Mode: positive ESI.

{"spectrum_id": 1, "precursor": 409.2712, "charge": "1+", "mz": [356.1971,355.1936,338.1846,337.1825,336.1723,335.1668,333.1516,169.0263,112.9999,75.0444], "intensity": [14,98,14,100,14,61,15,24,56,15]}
Best ion formula, uncertain: C20H42O6P+. This scan alone may not settle the call. Much of the strong signal is not assigned to this ion. Retention time: 7.8 min.

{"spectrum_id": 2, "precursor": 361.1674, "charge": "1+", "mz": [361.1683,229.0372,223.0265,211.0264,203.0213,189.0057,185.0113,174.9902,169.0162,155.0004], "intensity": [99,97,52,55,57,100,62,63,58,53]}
Reads as metal adduct ion. Retention time: 7.8 min.

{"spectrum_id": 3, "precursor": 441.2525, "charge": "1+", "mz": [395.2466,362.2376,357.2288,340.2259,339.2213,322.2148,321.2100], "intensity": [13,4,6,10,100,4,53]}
Ranked ion formulas (unconfirmed): C20H43O6P2+ (90% of fragment height); C21H37N4O4S+ (96% of fragment height). Precursor loses CH2O2 to 395.2466. Retention time: 7.8 min.

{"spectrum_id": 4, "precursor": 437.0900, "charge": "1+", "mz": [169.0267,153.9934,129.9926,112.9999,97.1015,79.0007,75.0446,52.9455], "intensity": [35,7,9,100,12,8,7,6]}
Ranked ion formulas (unconfirmed): C23H18ClN2O5+ (84% of fragment height). Small ions: 97.1015 C7H13+, 75.0446 C3H7O2+. Retention time: 7.9 min.

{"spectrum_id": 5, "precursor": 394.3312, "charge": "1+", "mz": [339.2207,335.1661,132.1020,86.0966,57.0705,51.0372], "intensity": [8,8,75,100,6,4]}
Probably FA 18:2 amide of leucine, C24H43NO3, as [M+H]+. Retention time: 7.9 min.
Annotated peaks: 57.0705 C4H9+ | 86.0966 C5H12N+ | 132.1020 C6H14NO2+

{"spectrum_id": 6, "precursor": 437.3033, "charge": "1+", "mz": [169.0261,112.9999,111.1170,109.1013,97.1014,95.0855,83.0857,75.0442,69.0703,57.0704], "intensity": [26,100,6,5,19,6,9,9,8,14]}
Ion C22H46O6P+, likely [M+H]+ of C22H45O6P; structure open. Retention time: 7.9 min.
Ranked candidates for C22H45O6P [M+H]+: 0.18 CCCCCCCCC=CCCCCCCCCOCC(O)COP(=O)(O)OC (in silico) | 0.82 none of these
Annotated peaks: 57.0704 C4H9+ | 69.0703 C5H9+ | 75.0442 C3H7O2+ | 83.0857 C6H11+ | 95.0855 C7H11+ | 97.1014 C7H13+ | 109.1013 C8H13+ | 111.1170 C8H15+ | 112.9999 CH6O4P+ | 169.0261 C4H10O5P+

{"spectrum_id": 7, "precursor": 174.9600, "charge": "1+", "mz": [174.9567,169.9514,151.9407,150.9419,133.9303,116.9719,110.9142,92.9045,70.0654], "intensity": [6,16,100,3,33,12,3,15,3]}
Reads as inorganic or metal-containing ion. Retention time: 8.0 min.

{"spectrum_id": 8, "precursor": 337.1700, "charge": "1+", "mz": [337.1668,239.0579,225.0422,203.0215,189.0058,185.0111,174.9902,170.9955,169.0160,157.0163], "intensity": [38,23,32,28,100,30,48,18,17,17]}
Likely nickel adduct ion: NiC15H35O2S+. Retention time: 8.0 min.

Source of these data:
Sample origin: Mus musculus
MS platform: Q Exactive
Preparation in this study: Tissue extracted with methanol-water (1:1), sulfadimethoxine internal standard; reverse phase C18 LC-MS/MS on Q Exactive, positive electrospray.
Material: jejunum
Extract: methanol-water (1:1)
Method: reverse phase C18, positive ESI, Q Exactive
Data set: ABX 3D Mouse Plates 1-16
Keywords: 3DMouse
